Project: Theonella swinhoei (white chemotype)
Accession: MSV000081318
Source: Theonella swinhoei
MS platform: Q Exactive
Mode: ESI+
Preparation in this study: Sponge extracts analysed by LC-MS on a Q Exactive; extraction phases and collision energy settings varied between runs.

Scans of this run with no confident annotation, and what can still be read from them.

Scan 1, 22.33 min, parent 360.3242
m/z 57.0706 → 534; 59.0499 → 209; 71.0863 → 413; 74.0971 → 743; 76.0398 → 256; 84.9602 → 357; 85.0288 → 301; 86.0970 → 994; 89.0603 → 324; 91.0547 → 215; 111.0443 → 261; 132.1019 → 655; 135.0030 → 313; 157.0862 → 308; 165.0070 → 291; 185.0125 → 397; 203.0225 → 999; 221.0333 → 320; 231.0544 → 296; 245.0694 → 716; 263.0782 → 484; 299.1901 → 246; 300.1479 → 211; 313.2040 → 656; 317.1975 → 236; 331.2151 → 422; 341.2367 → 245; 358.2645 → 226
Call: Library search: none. No confident formula. Small ions: 157.0862 C8H13O3+, 111.0443 C6H7O2+, 91.0547 C7H7+, 89.0603 C4H9O2+, 86.0970 C5H12N+, 85.0288 C4H5O2+, 76.0398 C2H6NO2+, 74.0971 C4H12N+, 71.0863 C5H11+, 59.0499 C3H7O+, 57.0706 C4H9+. Often a marker: 91.0547 (benzyl or tropylium), 89.0603 (polyethylene glycol unit), 86.0970 (leucine or isoleucine immonium); isomers are possible.

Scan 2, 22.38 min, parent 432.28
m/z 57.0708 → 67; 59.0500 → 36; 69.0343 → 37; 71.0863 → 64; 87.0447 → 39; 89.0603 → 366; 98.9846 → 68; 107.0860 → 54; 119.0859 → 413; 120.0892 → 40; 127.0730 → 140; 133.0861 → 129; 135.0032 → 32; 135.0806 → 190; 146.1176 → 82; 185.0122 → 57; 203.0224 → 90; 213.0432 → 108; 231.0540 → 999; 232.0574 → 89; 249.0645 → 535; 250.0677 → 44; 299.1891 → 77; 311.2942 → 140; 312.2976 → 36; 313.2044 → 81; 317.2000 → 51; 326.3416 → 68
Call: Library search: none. No confident formula. Small ions: 135.0806 C9H11O+, 133.0861 C6H13O3+, 119.0859 C9H11+, 107.0860 C8H11+, 89.0603 C4H9O2+, 71.0863 C5H11+. Often a marker: 89.0603 (polyethylene glycol unit); isomers are possible.

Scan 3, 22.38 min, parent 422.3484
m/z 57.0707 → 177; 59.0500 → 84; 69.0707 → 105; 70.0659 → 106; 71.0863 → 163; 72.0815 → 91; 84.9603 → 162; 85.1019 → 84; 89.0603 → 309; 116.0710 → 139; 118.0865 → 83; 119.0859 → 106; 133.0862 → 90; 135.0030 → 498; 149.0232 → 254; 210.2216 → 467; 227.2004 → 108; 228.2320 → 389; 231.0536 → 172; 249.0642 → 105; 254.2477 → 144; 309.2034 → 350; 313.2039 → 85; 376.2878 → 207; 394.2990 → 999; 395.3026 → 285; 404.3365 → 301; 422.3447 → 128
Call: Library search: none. No confident formula. Small ions: 133.0862 C6H13O3+, 119.0859 C9H11+, 118.0865 C5H12NO2+, 116.0710 C5H10NO2+, 89.0603 C4H9O2+, 85.1019 C6H13+, 72.0815 C4H10N+, 71.0863 C5H11+, 70.0659 C4H8N+, 69.0707 C5H9+, 59.0500 C3H7O+. Often a marker: 89.0603 (polyethylene glycol unit); isomers are possible.

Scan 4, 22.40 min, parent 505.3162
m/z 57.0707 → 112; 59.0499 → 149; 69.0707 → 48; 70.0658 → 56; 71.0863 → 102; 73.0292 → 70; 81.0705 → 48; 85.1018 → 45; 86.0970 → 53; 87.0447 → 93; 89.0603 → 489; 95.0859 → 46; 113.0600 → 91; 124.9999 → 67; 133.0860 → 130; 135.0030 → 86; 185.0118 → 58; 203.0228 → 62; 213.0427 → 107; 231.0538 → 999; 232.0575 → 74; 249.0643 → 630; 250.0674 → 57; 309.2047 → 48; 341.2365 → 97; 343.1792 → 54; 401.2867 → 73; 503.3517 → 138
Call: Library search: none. No confident formula. Small ions: 113.0600 C6H9O2+, 89.0603 C4H9O2+, 87.0447 C4H7O2+, 86.0970 C5H12N+, 73.0292 C3H5O2+, 71.0863 C5H11+, 70.0658 C4H8N+, 59.0499 C3H7O+, 57.0707 C4H9+. Often a marker: 89.0603 (polyethylene glycol unit); isomers are possible.

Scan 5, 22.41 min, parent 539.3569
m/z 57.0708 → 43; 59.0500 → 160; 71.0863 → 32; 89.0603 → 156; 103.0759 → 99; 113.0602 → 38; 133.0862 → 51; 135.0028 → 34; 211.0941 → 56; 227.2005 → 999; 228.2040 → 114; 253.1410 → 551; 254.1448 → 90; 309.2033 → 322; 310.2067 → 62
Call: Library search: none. No confident formula. Small ions: 133.0862 C6H13O3+, 103.0759 C5H11O2+, 89.0603 C4H9O2+, 59.0500 C3H7O+. Often a marker: 89.0603 (polyethylene glycol unit); isomers are possible.

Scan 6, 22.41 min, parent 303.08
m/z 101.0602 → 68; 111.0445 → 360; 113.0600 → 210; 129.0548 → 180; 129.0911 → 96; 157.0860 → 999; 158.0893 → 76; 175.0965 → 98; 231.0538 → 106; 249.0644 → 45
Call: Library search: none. No confident formula. Small ions: 113.0600 C6H9O2+, 111.0445 C6H7O2+, 101.0602 C5H9O2+.

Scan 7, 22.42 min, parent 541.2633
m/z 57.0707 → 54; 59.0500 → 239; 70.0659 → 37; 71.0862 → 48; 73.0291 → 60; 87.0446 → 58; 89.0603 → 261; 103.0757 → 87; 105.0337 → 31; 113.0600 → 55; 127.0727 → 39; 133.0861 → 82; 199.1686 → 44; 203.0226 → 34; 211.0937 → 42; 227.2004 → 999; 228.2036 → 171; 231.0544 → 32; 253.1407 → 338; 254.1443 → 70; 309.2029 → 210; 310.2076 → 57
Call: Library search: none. No confident formula. Small ions: 113.0600 C6H9O2+, 103.0757 C5H11O2+, 89.0603 C4H9O2+, 87.0446 C4H7O2+, 73.0291 C3H5O2+, 59.0500 C3H7O+, 57.0707 C4H9+. Often a marker: 89.0603 (polyethylene glycol unit); isomers are possible.

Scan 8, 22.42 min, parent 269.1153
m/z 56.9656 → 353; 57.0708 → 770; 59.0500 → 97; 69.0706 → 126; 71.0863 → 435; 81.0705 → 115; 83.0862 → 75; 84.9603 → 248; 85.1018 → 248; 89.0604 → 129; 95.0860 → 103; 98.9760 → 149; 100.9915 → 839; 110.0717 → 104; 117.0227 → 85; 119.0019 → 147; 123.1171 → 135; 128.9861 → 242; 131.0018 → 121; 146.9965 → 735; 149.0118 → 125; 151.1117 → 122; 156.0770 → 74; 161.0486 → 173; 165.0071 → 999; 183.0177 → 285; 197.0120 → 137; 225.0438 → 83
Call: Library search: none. No confident formula. Small ions: 123.1171 C9H15+, 110.0717 C5H8N3+, 95.0860 C7H11+, 89.0604 C4H9O2+, 85.1018 C6H13+, 83.0862 C6H11+, 81.0705 C6H9+, 71.0863 C5H11+, 69.0706 C5H9+.
